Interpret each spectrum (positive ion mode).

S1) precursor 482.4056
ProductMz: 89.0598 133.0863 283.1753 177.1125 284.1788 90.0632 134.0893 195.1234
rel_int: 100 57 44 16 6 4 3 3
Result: Likely formula C25H52O7 ([M+NH4]+, ion C25H56NO7+). Estimated probability 0.88. RT 6.3 min.
Possible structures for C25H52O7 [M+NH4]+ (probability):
- CCCCCCCCCCCCCOCCOCCOCCOCCOCCOCCO (27%)
- CCCCCCCCCCCC(C)OCCOCCOCCOCCOCCOCCO (in silico) (8%)
- none of these (65%)

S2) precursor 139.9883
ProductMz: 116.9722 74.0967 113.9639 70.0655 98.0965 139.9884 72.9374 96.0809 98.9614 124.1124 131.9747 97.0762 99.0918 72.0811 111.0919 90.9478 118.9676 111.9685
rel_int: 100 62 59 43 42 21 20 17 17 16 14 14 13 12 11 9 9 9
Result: Likely inorganic or metal-containing ion. This scan alone may not settle the call. Estimated probability 0.78. RT 6.3 min.

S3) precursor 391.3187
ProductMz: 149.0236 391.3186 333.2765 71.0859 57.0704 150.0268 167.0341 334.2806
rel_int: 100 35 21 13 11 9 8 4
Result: By mass alone: 71.0859 C5H11+, 57.0704 C4H9+. Candidate ion formulas, none certain: C23H44NaO3+ 0.13. RT 6.3 min.

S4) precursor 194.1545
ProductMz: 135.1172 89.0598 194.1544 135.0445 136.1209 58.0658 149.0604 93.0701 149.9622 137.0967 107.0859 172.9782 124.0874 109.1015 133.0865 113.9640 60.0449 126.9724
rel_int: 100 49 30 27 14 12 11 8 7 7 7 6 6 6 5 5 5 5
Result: Likely formula C12H19NO ([M+H]+, ion C12H20NO+). This scan alone may not settle the call. Estimated probability 0.79. RT 6.3 min.

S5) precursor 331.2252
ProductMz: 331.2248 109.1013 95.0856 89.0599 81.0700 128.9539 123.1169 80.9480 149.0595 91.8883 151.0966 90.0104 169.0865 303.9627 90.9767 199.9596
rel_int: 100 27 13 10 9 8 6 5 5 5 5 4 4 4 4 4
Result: A weak lead: FA 18:3;O methyl ester, C19H32O3, [M+Na]+. Another ion of the same compound would help confirm this. Estimated probability 0.64. RT 6.3 min.

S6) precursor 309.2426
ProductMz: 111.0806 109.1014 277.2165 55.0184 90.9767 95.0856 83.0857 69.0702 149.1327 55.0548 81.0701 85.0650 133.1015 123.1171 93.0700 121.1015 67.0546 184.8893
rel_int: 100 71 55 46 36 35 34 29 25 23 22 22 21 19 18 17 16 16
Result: Losses from the precursor: CH4O to 277.2165. Fragments: 277.2165 C18H29O2+, 111.0806 C7H11O+, 109.1014 C8H13+, 55.0184 C3H3O+. Likely formula C19H32O3 ([M+H]+, ion C19H33O3+). Estimated probability 0.97. RT 6.3 min.
Possible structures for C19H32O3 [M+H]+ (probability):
- CCCCCCC1C=CC(=O)C1CCCCCCC(=O)OC (10%)
- none of these (90%)

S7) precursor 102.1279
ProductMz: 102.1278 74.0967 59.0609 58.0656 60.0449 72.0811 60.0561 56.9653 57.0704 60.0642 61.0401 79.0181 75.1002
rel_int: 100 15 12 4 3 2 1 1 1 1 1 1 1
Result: Losses from the precursor: C2H4 to 74.0967. Assigned ions: 74.0967 C4H12N+, 72.0811 C4H10N+, 58.0656 C3H8N+, 57.0704 C4H9+. Likely Triethylamine, CCN(CC)CC (C6H15N, [M+H]+). Estimated probability 0.80. RT 6.3 min.
Possible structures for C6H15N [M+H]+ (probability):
- Triethylamine, CCN(CC)CC (80%)
- none of these (20%)

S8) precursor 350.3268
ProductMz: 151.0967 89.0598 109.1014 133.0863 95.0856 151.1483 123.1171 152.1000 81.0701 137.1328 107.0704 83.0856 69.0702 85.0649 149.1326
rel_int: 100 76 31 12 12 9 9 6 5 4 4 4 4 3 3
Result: [M+NH4]+ of C19H40O4; a weak lead is 2-[2-(2-tridecoxyethoxy)ethoxy]ethanol, CCCCCCCCCCCCCOCCOCCOCCO or something close to it. Estimated probability 0.51. RT 6.3 min.
Possible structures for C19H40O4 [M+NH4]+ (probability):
- 2-[2-(2-tridecoxyethoxy)ethoxy]ethanol, CCCCCCCCCCCCCOCCOCCOCCO (38%)
- 2-[2-(2-tridecan-2-yloxyethoxy)ethoxy]ethanol, CCCCCCCCCCCC(C)OCCOCCOCCO (5%)
- 2-[2-[2-(11-methyldodecoxy)ethoxy]ethoxy]ethanol, CC(C)CCCCCCCCCCOCCOCCOCCO (4%)
- none of these (53%)

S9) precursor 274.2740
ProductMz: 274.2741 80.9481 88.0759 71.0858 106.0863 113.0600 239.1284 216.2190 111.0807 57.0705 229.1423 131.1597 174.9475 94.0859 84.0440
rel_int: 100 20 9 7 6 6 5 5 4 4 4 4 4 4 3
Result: Ion formula probably C16H36NO2+. RT 6.3 min.

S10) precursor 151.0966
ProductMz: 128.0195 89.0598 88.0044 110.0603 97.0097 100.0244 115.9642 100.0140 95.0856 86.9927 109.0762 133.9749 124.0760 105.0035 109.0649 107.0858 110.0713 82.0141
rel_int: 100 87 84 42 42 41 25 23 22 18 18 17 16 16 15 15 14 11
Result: Composition C6H15O4+; not identified further. Some main peaks are unassigned, so the spectrum may be mixed. RT 6.3 min.

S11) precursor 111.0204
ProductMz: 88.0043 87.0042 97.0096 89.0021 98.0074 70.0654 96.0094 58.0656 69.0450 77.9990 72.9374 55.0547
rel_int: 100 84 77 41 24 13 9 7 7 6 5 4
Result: No annotation. RT 6.3 min.

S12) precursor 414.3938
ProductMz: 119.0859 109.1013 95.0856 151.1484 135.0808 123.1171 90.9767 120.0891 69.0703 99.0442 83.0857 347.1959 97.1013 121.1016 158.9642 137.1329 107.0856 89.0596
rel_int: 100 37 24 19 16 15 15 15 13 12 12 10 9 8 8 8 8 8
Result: By mass alone: 151.1484 C11H19+, 135.0808 C9H11O+, 119.0859 C9H11+, 109.1013 C8H13+, 95.0856 C7H11+. Candidate ion formulas, none certain: C25H52NO3+ 0.60. Top candidate: [M+H]+ of C25H51NO3. RT 6.3 min.

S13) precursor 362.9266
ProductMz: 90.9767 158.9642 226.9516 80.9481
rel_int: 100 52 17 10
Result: Likely inorganic or metal-containing ion. Estimated probability 0.80. RT 6.4 min.

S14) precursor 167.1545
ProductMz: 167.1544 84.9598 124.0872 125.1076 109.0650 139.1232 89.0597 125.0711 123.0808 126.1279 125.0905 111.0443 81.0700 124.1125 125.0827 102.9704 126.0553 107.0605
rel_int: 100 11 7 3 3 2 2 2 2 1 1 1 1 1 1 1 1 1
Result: Losses from the precursor: C2H4 to 139.1232, C3H6 to 125.1076. Ion formula probably C10H19N2+. The call may need more than this one scan. RT 6.4 min.

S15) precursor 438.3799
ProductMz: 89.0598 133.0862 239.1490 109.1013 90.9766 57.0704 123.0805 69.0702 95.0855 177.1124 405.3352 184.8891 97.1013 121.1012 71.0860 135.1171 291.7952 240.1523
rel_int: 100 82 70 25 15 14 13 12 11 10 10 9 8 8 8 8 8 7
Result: Likely formula C23H48O6 ([M+NH4]+, ion C23H52NO6+). This scan alone may not settle the call. Estimated probability 0.80. RT 6.4 min.
Possible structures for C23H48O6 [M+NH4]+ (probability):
- 2-[2-[2-[2-(2-tridecoxyethoxy)ethoxy]ethoxy]ethoxy]ethanol, CCCCCCCCCCCCCOCCOCCOCCOCCOCCO (15%)
- CCCCCCCCCCCC(C)OCCOCCOCCOCCOCCO (in silico) (4%)
- none of these (81%)

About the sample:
Source: Mus musculus
Instrument: Q Exactive
This injection: material: feces; treatment: mono-colonized with Clostridium scindens
Data set: Mono-Colonized GF Reporter Mice
Tags: Germ-free, Mouse
